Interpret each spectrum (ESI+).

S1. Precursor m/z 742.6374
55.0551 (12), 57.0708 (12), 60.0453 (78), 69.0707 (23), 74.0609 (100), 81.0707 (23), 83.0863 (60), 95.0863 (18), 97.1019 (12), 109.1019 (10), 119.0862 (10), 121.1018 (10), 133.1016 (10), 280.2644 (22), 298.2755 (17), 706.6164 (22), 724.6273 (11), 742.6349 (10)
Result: Fragments with one fitting formula: 119.0862 C9H11+, 109.1019 C8H13+, 97.1019 C7H13+, 95.0863 C7H11+, 83.0863 C6H11+, 81.0707 C6H9+, 74.0609 C3H8NO+, 69.0707 C5H9+, 60.0453 C2H6NO+, 55.0551 C4H7+. Retention time: 486 s.

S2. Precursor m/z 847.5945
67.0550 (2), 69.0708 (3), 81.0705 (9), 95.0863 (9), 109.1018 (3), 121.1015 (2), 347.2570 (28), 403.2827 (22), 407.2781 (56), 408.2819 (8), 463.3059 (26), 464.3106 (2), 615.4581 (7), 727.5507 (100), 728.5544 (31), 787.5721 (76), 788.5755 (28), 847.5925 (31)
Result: Fragments with one fitting formula: 95.0863 C7H11+, 81.0705 C6H9+. Retention time: 486 s.

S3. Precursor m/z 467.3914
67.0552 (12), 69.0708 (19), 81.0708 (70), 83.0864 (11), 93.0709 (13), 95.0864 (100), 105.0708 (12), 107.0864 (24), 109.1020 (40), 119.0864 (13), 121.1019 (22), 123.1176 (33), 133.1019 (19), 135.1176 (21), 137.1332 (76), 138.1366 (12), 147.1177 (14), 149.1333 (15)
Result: Fragments with one fitting formula: 149.1333 C11H17+, 147.1177 C11H15+, 137.1332 C10H17+, 119.0864 C9H11+, 109.1020 C8H13+, 107.0864 C8H11+, 105.0708 C8H9+, 95.0864 C7H11+, 83.0864 C6H11+, 81.0708 C6H9+. Retention time: 487 s.

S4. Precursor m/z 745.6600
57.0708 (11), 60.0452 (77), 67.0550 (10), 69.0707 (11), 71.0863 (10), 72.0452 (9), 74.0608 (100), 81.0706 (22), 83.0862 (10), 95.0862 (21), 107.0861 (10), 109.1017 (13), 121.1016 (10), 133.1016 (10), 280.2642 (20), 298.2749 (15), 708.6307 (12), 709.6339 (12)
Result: Fragments with one fitting formula: 109.1017 C8H13+, 107.0861 C8H11+, 95.0862 C7H11+, 83.0862 C6H11+, 81.0706 C6H9+, 74.0608 C3H8NO+, 72.0452 C3H6NO+, 71.0863 C5H11+, 69.0707 C5H9+, 67.0550 C5H7+, 60.0452 C2H6NO+, 57.0708 C4H9+. Retention time: 488 s.

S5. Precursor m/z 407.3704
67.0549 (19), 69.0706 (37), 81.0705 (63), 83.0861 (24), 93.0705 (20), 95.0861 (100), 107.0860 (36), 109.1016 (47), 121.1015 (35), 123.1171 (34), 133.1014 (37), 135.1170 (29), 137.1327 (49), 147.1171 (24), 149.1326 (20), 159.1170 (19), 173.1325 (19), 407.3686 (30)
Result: Fragments with one fitting formula: 173.1325 C13H17+, 159.1170 C12H15+, 149.1326 C11H17+, 147.1171 C11H15+, 137.1327 C10H17+, 109.1016 C8H13+, 107.0860 C8H11+, 95.0861 C7H11+, 93.0705 C7H9+, 83.0861 C6H11+, 81.0705 C6H9+, 69.0706 C5H9+, 67.0549 C5H7+. Retention time: 489 s.

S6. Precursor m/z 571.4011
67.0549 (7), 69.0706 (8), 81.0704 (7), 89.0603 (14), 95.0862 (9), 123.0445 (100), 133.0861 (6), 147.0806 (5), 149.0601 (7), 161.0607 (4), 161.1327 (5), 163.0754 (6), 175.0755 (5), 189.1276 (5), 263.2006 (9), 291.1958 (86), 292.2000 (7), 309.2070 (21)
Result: Fragments with one fitting formula: 123.0445 C7H7O2+, 95.0862 C7H11+, 89.0603 C4H9O2+, 81.0704 C6H9+, 69.0706 C5H9+, 67.0549 C5H7+. Retention time: 489 s.

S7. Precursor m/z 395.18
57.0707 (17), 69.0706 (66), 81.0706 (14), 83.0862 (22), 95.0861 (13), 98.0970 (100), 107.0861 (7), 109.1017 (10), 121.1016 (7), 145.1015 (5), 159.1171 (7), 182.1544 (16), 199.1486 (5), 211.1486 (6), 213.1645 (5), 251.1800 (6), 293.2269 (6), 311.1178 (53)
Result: Fragments with one fitting formula: 159.1171 C12H15+, 145.1015 C11H13+, 109.1017 C8H13+, 107.0861 C8H11+, 98.0970 C6H12N+, 95.0861 C7H11+, 83.0862 C6H11+, 81.0706 C6H9+, 69.0706 C5H9+, 57.0707 C4H9+. Retention time: 490 s.

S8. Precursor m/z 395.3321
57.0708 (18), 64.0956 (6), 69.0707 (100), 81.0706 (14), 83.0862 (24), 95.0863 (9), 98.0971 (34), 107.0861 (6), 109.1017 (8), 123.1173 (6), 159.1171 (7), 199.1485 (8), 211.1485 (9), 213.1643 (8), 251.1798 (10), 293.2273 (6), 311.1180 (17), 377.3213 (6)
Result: Fragments with one fitting formula: 159.1171 C12H15+, 109.1017 C8H13+, 107.0861 C8H11+, 98.0971 C6H12N+, 95.0863 C7H11+, 83.0862 C6H11+, 81.0706 C6H9+, 69.0707 C5H9+, 57.0708 C4H9+. Retention time: 493 s.

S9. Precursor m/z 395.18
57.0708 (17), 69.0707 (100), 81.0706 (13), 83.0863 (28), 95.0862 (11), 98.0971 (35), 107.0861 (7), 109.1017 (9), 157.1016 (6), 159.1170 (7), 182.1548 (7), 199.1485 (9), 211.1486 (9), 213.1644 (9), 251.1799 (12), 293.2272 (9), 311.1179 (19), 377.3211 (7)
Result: Fragments with one fitting formula: 159.1170 C12H15+, 157.1016 C12H13+, 109.1017 C8H13+, 107.0861 C8H11+, 98.0971 C6H12N+, 95.0862 C7H11+, 83.0863 C6H11+, 81.0706 C6H9+, 69.0707 C5H9+, 57.0708 C4H9+. Retention time: 493 s.

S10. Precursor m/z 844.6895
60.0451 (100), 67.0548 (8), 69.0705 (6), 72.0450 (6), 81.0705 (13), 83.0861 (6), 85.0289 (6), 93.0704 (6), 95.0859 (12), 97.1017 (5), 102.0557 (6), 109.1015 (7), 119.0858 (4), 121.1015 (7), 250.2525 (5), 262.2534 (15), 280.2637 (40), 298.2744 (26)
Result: Fragments with one fitting formula: 109.1015 C8H13+, 102.0557 C4H8NO2+, 95.0859 C7H11+, 93.0704 C7H9+, 85.0289 C4H5O2+, 83.0861 C6H11+, 81.0705 C6H9+, 72.0450 C3H6NO+, 69.0705 C5H9+, 67.0548 C5H7+, 60.0451 C2H6NO+. Retention time: 495 s.

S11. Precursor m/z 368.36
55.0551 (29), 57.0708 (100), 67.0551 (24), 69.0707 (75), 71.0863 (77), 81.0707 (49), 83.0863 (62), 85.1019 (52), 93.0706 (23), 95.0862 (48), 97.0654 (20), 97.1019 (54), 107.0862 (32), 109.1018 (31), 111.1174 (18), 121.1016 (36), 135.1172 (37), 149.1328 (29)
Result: Ion formula probably C24H47O2+. The selected precursor is its M+1 isotope peak. Retention time: 495 s.

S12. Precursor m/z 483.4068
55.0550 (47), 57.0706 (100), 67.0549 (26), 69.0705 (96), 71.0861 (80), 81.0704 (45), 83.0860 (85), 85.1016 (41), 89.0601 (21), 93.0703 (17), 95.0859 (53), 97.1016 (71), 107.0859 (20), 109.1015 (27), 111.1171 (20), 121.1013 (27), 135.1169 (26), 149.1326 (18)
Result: Fragments with one fitting formula: 149.1326 C11H17+, 111.1171 C8H15+, 109.1015 C8H13+, 107.0859 C8H11+, 97.1016 C7H13+, 95.0859 C7H11+, 93.0703 C7H9+, 89.0601 C4H9O2+, 85.1016 C6H13+, 83.0860 C6H11+, 81.0704 C6H9+, 71.0861 C5H11+, 69.0705 C5H9+, 67.0549 C5H7+, 57.0706 C4H9+, 55.0550 C4H7+. Retention time: 495 s.

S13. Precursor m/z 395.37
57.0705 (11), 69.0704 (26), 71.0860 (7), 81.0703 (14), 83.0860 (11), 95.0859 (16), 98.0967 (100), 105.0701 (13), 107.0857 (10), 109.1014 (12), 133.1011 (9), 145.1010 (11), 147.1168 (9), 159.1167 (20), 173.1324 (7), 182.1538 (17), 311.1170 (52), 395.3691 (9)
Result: Fragments with one fitting formula: 173.1324 C13H17+, 159.1167 C12H15+, 147.1168 C11H15+, 145.1010 C11H13+, 109.1014 C8H13+, 107.0857 C8H11+, 105.0701 C8H9+, 98.0967 C6H12N+, 95.0859 C7H11+, 83.0860 C6H11+, 81.0703 C6H9+, 71.0860 C5H11+, 69.0704 C5H9+, 57.0705 C4H9+. Retention time: 497 s.

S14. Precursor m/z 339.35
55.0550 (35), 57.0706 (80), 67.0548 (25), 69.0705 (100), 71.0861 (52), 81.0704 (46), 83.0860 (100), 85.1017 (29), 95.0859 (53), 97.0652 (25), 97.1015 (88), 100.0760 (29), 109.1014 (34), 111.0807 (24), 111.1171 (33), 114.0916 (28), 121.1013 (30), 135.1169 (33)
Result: Fragments with one fitting formula: 114.0916 C6H12NO+, 111.1171 C8H15+, 111.0807 C7H11O+, 109.1014 C8H13+, 100.0760 C5H10NO+, 97.1015 C7H13+, 97.0652 C6H9O+, 95.0859 C7H11+, 85.1017 C6H13+, 83.0860 C6H11+, 81.0704 C6H9+, 71.0861 C5H11+, 69.0705 C5H9+, 67.0548 C5H7+, 57.0706 C4H9+, 55.0550 C4H7+. Retention time: 503 s.

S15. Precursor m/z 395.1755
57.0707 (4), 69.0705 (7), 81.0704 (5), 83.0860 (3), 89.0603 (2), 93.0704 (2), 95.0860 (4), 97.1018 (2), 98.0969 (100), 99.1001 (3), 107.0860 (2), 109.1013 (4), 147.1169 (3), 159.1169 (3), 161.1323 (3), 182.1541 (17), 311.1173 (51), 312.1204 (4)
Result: Fragments with one fitting formula: 98.0969 C6H12N+, 81.0704 C6H9+, 69.0705 C5H9+. Retention time: 504 s.

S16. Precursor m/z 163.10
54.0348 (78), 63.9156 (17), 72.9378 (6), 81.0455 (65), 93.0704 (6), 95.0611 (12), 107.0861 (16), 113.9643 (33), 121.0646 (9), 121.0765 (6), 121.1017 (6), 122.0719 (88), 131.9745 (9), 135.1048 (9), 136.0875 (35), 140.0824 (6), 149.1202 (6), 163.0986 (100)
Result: Fragments with one fitting formula: 121.0765 C7H9N2+, 107.0861 C8H11+, 95.0611 C5H7N2+, 93.0704 C7H9+, 81.0455 C4H5N2+. Retention time: 506 s.

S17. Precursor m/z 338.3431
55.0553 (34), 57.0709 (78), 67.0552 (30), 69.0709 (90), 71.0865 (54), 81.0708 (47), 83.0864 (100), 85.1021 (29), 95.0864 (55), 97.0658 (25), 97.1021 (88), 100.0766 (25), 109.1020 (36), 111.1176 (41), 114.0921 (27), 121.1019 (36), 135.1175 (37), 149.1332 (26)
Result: Fragments with one fitting formula: 114.0921 C6H12NO+, 111.1176 C8H15+, 109.1020 C8H13+, 100.0766 C5H10NO+, 97.1021 C7H13+, 95.0864 C7H11+, 85.1021 C6H13+, 83.0864 C6H11+, 81.0708 C6H9+. Retention time: 506 s.

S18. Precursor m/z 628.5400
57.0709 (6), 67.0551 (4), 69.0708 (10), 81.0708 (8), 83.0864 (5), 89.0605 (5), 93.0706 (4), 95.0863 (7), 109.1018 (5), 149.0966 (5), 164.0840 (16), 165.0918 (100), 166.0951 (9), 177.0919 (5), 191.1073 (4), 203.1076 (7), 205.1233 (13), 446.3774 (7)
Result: Fragments with one fitting formula: 165.0918 C10H13O2+, 109.1018 C8H13+, 95.0863 C7H11+, 83.0864 C6H11+, 81.0708 C6H9+, 69.0708 C5H9+. Retention time: 507 s.

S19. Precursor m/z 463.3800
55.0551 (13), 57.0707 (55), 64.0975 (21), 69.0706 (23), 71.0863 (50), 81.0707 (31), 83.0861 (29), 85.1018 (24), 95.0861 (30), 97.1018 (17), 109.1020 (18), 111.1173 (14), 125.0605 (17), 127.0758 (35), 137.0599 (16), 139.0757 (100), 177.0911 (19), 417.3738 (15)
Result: Fragments with one fitting formula: 127.0758 C7H11O2+, 125.0605 C7H9O2+, 111.1173 C8H15+, 109.1020 C8H13+, 97.1018 C7H13+, 95.0861 C7H11+, 85.1018 C6H13+, 83.0861 C6H11+, 81.0707 C6H9+, 71.0863 C5H11+, 69.0706 C5H9+, 57.0707 C4H9+, 55.0551 C4H7+. Retention time: 509 s.

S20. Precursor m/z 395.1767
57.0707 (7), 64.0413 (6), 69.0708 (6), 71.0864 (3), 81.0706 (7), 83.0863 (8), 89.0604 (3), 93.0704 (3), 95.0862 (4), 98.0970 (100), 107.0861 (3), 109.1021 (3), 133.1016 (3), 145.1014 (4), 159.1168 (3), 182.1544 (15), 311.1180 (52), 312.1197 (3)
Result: Fragments with one fitting formula: 98.0970 C6H12N+, 83.0863 C6H11+, 81.0706 C6H9+, 69.0708 C5H9+, 57.0707 C4H9+. Retention time: 509 s.

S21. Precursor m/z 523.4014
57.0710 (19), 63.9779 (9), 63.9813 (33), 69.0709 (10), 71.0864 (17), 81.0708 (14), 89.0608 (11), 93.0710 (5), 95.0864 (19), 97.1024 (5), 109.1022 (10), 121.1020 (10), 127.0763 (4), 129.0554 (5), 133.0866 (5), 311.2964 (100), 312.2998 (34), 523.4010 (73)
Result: Fragments with one fitting formula: 129.0554 C6H9O3+, 109.1022 C8H13+, 95.0864 C7H11+, 81.0708 C6H9+, 71.0864 C5H11+. Retention time: 511 s.

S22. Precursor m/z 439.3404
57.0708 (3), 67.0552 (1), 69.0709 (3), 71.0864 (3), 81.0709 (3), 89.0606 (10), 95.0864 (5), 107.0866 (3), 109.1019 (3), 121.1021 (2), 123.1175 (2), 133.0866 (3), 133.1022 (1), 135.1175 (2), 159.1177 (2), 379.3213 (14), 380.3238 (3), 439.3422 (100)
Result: Fragments with one fitting formula: 159.1177 C12H15+, 109.1019 C8H13+, 95.0864 C7H11+, 89.0606 C4H9O2+, 71.0864 C5H11+. Retention time: 511 s.

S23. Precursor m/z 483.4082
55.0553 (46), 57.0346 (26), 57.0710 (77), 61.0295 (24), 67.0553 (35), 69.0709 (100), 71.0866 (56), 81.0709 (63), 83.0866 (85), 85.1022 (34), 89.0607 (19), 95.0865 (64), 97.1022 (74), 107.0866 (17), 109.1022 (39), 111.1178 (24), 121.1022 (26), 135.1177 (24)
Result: Fragments with one fitting formula: 111.1178 C8H15+. Retention time: 512 s.

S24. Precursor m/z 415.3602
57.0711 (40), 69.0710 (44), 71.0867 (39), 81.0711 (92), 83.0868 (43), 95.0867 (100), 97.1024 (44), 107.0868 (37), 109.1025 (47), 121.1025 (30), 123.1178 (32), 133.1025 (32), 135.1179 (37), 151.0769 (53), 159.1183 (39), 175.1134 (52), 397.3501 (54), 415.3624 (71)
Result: No annotation. Retention time: 512 s.

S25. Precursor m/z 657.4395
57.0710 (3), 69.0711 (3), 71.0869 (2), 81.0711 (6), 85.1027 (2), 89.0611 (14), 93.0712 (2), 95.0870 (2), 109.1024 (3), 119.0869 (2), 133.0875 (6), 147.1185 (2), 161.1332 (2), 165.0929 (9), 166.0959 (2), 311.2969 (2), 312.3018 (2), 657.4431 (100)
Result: Fragments with one fitting formula: 161.1332 C12H17+. Retention time: 512 s.

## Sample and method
Organism: Euphorbiaceae
MS platform: Q-Exactive Plus
Preparation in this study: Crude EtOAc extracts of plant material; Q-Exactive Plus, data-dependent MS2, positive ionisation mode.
Setting: New Caledonia
Extract: ethyl acetate
Material: plant crude extract
Method: Q-Exactive Plus, ddMS2, positive mode
Study: New Caledonian Euphorbiaceae part1
